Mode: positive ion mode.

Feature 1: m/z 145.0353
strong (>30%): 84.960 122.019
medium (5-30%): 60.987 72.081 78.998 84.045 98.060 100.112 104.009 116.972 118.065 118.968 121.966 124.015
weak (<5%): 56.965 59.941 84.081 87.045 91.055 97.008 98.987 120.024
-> Unknown. Retention 51 s.

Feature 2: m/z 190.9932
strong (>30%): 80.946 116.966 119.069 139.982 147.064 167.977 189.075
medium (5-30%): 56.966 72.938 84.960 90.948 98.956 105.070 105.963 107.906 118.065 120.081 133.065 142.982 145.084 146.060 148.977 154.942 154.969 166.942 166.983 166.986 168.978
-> Likely inorganic or metal-containing ion. Retention 51 s.

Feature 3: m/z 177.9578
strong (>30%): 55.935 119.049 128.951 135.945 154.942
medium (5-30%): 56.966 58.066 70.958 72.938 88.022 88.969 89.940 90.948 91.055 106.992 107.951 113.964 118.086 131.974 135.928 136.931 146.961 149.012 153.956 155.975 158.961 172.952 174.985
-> Unknown. Retention 51 s.

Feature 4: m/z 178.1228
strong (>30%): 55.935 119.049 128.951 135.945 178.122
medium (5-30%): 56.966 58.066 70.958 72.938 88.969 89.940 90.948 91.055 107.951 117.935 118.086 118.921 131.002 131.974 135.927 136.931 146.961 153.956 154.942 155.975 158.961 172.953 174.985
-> The ion is C11H16NO+. A better scan would help confirm this. Some main peaks are unassigned, so the spectrum may be mixed. Retention 52 s.

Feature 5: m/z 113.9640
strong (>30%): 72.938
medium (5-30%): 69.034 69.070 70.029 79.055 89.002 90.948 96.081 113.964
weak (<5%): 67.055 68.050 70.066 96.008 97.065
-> Probably not a sample metabolite as such: iron adduct ion, FeC2H4NO+. A better scan would help confirm this. Retention 52 s.

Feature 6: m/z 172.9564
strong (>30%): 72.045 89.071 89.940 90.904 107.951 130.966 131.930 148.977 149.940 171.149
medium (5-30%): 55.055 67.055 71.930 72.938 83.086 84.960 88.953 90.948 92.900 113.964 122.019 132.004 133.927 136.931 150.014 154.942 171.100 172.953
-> Likely inorganic or metal-containing ion. Retention 52 s.

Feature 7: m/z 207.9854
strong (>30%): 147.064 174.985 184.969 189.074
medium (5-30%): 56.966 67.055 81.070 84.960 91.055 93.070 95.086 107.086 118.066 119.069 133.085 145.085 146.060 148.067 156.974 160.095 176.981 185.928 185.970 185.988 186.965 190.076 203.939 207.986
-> Unassigned. Retention 52 s.

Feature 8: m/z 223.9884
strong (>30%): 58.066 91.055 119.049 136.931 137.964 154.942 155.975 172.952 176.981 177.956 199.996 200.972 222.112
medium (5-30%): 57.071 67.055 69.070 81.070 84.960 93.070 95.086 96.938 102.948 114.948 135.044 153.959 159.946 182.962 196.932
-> Likely inorganic or metal-containing ion. A better scan would help confirm this. Retention 53 s.

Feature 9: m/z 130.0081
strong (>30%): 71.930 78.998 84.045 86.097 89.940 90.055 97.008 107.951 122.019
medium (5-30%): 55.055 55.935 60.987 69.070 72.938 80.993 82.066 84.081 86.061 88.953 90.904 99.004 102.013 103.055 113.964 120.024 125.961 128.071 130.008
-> No annotation. Retention 53 s.

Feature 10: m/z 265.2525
strong (>30%): 55.055 [C4H7+] 56.966 57.071 [C4H9+] 67.055 [C5H7+ (C13H26O lost)] 69.071 [C5H9+ (C13H24O lost)] 81.070 [C6H9+ (C12H24O lost)] 83.086 [C6H11+ (C12H22O lost)] 84.960 93.070 [C7H9+ (C11H24O lost)] 95.086 [C7H11+ (C11H22O lost)] 97.065 [C6H9O+ (C12H24 lost)] 97.102 [C7H13+ (C11H20O lost)] 107.086 [C8H11+ (C10H22O lost)] 109.101 [C8H13+ (C10H20O lost)] 121.101 [C9H13+ (C9H20O lost)] 135.117 [C10H15+ (C8H18O lost)] 153.041 247.242 [C18H31+ (H2O lost)] 265.253 [C18H33O+ (precursor)]
medium (5-30%): 70.072 79.055 [C6H7+ (C12H26O lost)] 91.055 [C7H7+ (C11H26O lost)] 122.071 149.133 [C11H17+ (C7H16O lost)] 202.896 206.022 214.896 220.906
-> The ion is C18H33O+. Retention 53 s.

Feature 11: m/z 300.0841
strong (>30%): 202.107 [C9H16NO4+ (H3PO4 lost)]
medium (5-30%): 55.055 [C4H7+] 57.071 [C4H9+] 67.055 [C5H7+] 69.070 [C5H9+] 70.029 [C3H4NO+] 70.066 [C4H8N+] 71.086 [C5H11+] 73.029 [C3H5O2+] 81.070 [C6H9+] 84.960 85.029 [C4H5O2+] 95.086 [C7H11+] 98.024 [C4H4NO2+] 102.092 [C5H12NO+ (C4H7O7P lost)] 116.034 [C4H6NO3+ (C5H13O5P lost)] 124.076 [C7H10NO+ (C2H9O7P lost)] 136.062 [C4H10NO4+ (C5H9O4P lost)] 142.086 [C7H12NO2+ (C2H7O6P lost)] 166.072 [C5H12NO5+ (C4H7O3P lost)] 196.932 203.110 221.058 [C8H14O5P+ (CH5NO3 lost)] 258.889 276.899 278.895
weak (<5%): 184.096 276.074
-> [M+H]+ of C9H18NO8P; a weak lead is Phosphopantothenic acid, CC(C)(COP(=O)(O)O)C(O)C(=O)NCCC(=O)O or something close to it. Retention 54 s.
Candidates for C9H18NO8P [M+H]+, with the chance of each: Phosphopantothenic acid, CC(C)(COP(=O)(O)O)C(O)C(=O)NCCC(=O)O 0.41; other 0.59

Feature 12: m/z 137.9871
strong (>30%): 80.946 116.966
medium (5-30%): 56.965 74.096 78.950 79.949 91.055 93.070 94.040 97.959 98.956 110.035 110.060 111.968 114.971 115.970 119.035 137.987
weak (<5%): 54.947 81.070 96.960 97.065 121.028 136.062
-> Unknown. Retention 54 s.

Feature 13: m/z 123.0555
strong (>30%): 123.055 [C6H7N2O+ (precursor)]
medium (5-30%): 80.050 [C5H6N+ (HNCO lost)] 95.049 96.045 [C5H6NO+ (HCN lost)]
weak (<5%): 53.039 [C4H5+ (C2H2N2O lost)] 60.987 67.055 [C5H7+ (CN2O lost)] 68.050 [C4H6N+ (C2HNO lost)] 78.034 [C5H4N+ (CH3NO lost)] 78.998 79.055 80.946 81.053 81.070 83.061 94.065 95.086 105.034 106.029 [C6H4NO+ (NH3 lost)] 112.039 116.966 121.084
-> [M+H]+ of C6H6N2O; a weak lead is Nicotinamide, NC(=O)c1cccnc1 or something close to it. Retention 54 s.
Candidates for C6H6N2O [M+H]+, with the chance of each: Nicotinamide, NC(=O)c1cccnc1 0.42; other 0.58

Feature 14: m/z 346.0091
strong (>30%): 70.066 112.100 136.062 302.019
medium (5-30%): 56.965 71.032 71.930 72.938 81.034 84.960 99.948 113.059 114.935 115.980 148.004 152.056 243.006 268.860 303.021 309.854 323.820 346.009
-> Low-mass fragments fit 81.034 C5H5O+, 70.066 C4H8N+. Commonly read as 70.066 (proline immonium), though other structures fit. Retention 54 s.

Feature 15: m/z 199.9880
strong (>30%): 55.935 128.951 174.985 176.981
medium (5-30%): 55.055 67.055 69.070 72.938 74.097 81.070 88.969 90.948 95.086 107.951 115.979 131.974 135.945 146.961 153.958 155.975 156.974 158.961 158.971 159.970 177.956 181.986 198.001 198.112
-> Likely inorganic or metal-containing ion. Retention 55 s.

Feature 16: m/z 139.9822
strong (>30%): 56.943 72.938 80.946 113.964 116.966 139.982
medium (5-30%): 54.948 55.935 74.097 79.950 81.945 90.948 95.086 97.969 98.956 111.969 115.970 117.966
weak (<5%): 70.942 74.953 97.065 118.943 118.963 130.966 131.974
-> Likely inorganic or metal-containing ion. Retention 56 s.

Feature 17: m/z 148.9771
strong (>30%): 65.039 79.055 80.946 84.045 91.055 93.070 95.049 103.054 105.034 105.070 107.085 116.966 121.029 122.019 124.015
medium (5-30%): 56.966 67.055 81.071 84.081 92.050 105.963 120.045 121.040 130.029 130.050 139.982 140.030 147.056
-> Unassigned. Retention 56 s.

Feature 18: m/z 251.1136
strong (>30%): 137.046 [C5H5N4O+ (C6H10O2 lost)] 251.113 [C11H15N4O3+ (precursor)]
medium (5-30%): 69.070 [C5H9+ (C6H6N4O3 lost)] 81.070 [C6H9+ (C5H6N4O3 lost)] 84.960 95.086 [C7H11+ (C4H4N4O3 lost)] 97.065 [C6H9O+ (C5H6N4O2 lost)] 136.062 154.913 182.908 200.918 226.921 228.913
weak (<5%): 67.055 [C5H7+ (C6H8N4O3 lost)] 109.102 [C8H13+ (C3H2N4O3 lost)]
-> Ion formula probably C11H15N4O3+. A better scan would help confirm this. Retention 56 s.

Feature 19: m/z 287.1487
strong (>30%): 113.060 [C6H9O2+ (C8H14O4 lost)]
medium (5-30%): 69.034 [C4H5O+] 69.070 [C5H9+] 70.066 81.070 [C6H9+] 84.960 113.964 261.054 265.895
-> [M+H]+ of C14H22O6; best candidate, uncertain: C=C(C)C(=O)OCCOCCOCCOC(=O)C(=C)C. Retention 56 s.
Candidates for C14H22O6 [M+H]+, with the chance of each: C=C(C)C(=O)OCCOCCOCCOC(=O)C(=C)C 0.70; other 0.30

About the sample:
MS platform: Q Exactive
Run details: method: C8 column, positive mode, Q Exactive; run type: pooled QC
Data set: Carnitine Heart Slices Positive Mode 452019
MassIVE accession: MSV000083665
